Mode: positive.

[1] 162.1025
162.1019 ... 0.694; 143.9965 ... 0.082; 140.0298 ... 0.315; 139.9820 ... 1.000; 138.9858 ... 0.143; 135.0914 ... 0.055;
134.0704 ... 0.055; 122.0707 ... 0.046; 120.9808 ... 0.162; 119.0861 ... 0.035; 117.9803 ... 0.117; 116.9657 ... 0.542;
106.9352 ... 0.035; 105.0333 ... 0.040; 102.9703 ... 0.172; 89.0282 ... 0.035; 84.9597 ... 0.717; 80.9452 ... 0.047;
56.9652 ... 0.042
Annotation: Likely inorganic or metal-containing ion. Retention time: 331 s.

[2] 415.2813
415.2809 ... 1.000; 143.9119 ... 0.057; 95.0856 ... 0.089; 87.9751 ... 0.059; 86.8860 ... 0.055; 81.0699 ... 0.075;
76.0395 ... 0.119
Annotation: Best ion formula, uncertain: C24H40NaO4+. A better scan would help confirm this. Retention time: 402 s.

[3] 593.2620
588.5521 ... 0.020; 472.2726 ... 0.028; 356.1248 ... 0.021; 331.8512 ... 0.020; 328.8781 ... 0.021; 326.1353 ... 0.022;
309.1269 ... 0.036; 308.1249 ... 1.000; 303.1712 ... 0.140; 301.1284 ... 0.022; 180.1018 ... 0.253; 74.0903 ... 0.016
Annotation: Best ion formula, uncertain: C34H38N2NaO6+. A better scan would help confirm this. Retention time: 372 s.
Peak formulas, by exact mass: 308.1249 C17H19NNaO3+; 180.1018 C10H14NO2+

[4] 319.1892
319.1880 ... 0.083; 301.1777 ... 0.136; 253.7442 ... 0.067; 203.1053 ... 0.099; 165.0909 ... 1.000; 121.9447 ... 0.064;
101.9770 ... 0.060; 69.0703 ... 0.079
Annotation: By mass alone: 69.0703 C5H9+. Candidate ion formulas, none certain: C14H28ClN4O2+ 0.12. Retention time: 352 s.

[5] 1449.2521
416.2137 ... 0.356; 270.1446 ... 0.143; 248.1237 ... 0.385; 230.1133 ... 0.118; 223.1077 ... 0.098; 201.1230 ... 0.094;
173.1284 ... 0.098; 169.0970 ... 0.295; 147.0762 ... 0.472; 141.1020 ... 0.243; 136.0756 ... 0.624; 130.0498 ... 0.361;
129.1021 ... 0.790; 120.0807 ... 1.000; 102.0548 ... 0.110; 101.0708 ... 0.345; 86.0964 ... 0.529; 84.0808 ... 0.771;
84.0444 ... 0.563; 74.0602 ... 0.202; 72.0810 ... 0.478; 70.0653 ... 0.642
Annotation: By mass alone: 173.1284 C8H17N2O2+, 169.0970 C8H13N2O2+, 147.0762 C5H11N2O3+, 141.1020 C7H13N2O+, 136.0756 C8H10NO+, 130.0498 C5H8NO3+, 129.1021 C6H13N2O+, 120.0807 C8H10N+, 102.0548 C4H8NO2+, 101.0708 C4H9N2O+, 86.0964 C5H12N+, 84.0808 C5H10N+, 84.0444 C4H6NO+, 74.0602 C3H8NO+, 72.0810 C4H10N+, 70.0653 C4H8N+. Retention time: 388 s.

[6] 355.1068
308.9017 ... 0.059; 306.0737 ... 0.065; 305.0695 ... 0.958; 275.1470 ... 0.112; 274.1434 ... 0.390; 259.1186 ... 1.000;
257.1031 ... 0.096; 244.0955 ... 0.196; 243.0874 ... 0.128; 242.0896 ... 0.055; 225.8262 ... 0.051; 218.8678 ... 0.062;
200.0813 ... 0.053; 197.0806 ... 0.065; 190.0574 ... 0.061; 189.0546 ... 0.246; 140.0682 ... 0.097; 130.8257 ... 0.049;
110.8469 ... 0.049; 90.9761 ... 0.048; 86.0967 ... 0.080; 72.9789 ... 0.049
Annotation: Likely formula C14H18N4O5S ([M+H]+, ion C14H19N4O5S+). A better scan would help confirm this. Retention time: 300 s.
Peak formulas, by exact mass: 305.0695 C13H13N4O3S+ loss of CH6O2; 274.1434 C14H18N4O2+•; 259.1186 C13H15N4O2+ loss of CH4O3S; 257.1031 C13H13N4O2+ loss of CH6O3S; 244.0955 C12H12N4O2+•; 243.0874 C12H11N4O2+ loss of C2H8O3S; 200.0813 C11H10N3O+ loss of C3H9NO4S; 197.0806 C10H13O4+ loss of C4H6N4OS; 189.0546 C11H9O3+ loss of C3H10N4O2S; 86.0967 C5H12N+

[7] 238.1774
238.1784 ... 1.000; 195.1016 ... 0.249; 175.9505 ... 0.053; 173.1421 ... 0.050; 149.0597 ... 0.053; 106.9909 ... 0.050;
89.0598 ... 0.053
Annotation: Ion formula C12H25NNaO2+; adduct and structure open. Another ion of the same compound would help confirm this. Retention time: 299 s.

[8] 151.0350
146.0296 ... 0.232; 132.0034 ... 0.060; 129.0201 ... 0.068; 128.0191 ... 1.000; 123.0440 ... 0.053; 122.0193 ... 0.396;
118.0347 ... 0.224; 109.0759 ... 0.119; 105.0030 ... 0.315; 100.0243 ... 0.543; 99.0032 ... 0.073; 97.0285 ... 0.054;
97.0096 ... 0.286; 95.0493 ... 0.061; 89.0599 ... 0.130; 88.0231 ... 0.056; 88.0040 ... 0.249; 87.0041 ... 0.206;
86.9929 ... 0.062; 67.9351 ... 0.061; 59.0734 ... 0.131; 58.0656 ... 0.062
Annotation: Reads as magnesium adduct ion (MgC5H7N2O2+). Retention time: 300 s.

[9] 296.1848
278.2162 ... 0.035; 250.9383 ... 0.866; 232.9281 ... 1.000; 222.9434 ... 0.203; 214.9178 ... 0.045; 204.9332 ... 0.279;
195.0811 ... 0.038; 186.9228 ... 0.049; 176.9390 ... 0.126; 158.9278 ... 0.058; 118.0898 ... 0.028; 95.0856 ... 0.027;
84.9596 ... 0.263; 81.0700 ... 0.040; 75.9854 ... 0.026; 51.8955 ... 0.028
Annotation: Likely inorganic or metal-containing ion. Retention time: 353 s.

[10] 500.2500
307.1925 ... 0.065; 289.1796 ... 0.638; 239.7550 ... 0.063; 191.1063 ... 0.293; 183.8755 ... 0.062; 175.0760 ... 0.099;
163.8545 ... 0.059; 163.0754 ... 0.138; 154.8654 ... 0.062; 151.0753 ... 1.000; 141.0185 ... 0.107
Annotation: Likely formula C24H34O10 ([M+NH4]+, ion C24H38NO10+). Retention time: 314 s.
Peak formulas, by exact mass: 289.1796 C18H25O3+; 191.1063 C12H15O2+; 175.0760 C11H11O2+; 163.0754 C10H11O2+; 151.0753 C9H11O2+; 141.0185 C6H5O4+

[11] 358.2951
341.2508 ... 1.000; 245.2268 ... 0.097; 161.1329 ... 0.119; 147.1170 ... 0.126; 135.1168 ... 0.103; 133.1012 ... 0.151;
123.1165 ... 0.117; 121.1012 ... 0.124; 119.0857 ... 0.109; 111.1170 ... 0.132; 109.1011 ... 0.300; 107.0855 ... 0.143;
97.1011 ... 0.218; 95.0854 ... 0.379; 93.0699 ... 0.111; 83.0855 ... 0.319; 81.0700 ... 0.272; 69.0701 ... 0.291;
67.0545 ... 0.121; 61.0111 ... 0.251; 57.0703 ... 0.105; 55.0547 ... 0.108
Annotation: Best ion formula, uncertain: C20H40NO4+. Retention time: 410 s.
Peak formulas, by exact mass: 245.2268 C18H29+ loss of C2H11NO4; 161.1329 C12H17+ loss of C8H23NO4; 147.1170 C11H15+; 135.1168 C10H15+; 133.1012 C10H13+; 123.1165 C9H15+; 121.1012 C9H13+; 119.0857 C9H11+; 111.1170 C8H15+; 109.1011 C8H13+; 107.0855 C8H11+; 97.1011 C7H13+; 95.0854 C7H11+; 93.0699 C7H9+; 83.0855 C6H11+; 81.0700 C6H9+; 69.0701 C5H9+; 67.0545 C5H7+; 57.0703 C4H9+; 55.0547 C4H7+

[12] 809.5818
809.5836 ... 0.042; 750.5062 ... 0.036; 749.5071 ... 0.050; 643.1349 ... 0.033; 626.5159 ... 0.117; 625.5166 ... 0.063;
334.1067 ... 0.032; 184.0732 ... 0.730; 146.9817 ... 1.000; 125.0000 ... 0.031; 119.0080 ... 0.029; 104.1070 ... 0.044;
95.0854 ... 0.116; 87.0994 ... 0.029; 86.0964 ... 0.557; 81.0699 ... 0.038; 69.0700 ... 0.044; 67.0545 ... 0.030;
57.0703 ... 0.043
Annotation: By mass alone: 95.0854 C7H11+, 86.0964 C5H12N+. Retention time: 418 s.

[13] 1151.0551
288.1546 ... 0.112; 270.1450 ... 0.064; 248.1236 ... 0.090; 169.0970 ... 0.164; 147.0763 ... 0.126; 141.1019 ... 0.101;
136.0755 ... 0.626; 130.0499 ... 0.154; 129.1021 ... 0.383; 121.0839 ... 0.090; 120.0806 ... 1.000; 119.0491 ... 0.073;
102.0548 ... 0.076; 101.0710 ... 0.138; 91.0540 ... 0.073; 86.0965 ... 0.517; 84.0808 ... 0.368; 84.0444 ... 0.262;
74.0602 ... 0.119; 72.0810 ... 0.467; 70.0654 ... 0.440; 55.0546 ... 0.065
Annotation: By mass alone: 169.0970 C8H13N2O2+, 147.0763 C5H11N2O3+, 136.0755 C8H10NO+, 130.0499 C5H8NO3+, 129.1021 C6H13N2O+, 120.0806 C8H10N+, 102.0548 C4H8NO2+, 101.0710 C4H9N2O+, 91.0540 C7H7+, 86.0965 C5H12N+, 84.0808 C5H10N+, 84.0444 C4H6NO+, 74.0602 C3H8NO+, 72.0810 C4H10N+, 70.0654 C4H8N+, 55.0546 C4H7+. Retention time: 411 s.

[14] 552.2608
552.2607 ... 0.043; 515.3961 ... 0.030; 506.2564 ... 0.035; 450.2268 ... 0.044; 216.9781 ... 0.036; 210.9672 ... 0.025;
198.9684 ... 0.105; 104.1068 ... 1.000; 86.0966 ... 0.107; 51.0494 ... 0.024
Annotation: By mass alone: 104.1068 C5H14NO+, 86.0966 C5H12N+. Retention time: 397 s.

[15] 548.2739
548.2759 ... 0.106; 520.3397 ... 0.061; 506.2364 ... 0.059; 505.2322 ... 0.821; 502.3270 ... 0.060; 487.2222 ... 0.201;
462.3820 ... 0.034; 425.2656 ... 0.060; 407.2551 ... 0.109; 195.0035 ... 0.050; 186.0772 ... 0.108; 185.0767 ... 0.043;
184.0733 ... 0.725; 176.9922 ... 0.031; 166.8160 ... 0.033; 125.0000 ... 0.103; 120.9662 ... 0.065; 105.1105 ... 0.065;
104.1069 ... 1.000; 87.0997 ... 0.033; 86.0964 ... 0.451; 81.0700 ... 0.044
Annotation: Best ion formula, uncertain: C27H44NNaO7P+. Retention time: 418 s.
Peak formulas, by exact mass: 548.2759 precursor; 505.2322 C25H39NaO7P+ loss of C2H5N; 487.2222 C25H37NaO6P+ loss of C2H7NO; 407.2551 C25H36NaO3+ loss of C2H8NO4P; 195.0035 C3H9NaO6P+; 104.1069 C5H14NO+; 86.0964 C5H12N+; 81.0700 C6H9+

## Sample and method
Sample origin: Homo sapiens
Instrument: Q Exactive
Sample: extract: 80% ethanol; method: Kinetex 1.3 um C18; dose: dilution factor 1; material: serum (NIST SRM 1950)
Title: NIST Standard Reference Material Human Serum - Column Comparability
Tags: GNPS, NIST, Serum, Chromatography
MassIVE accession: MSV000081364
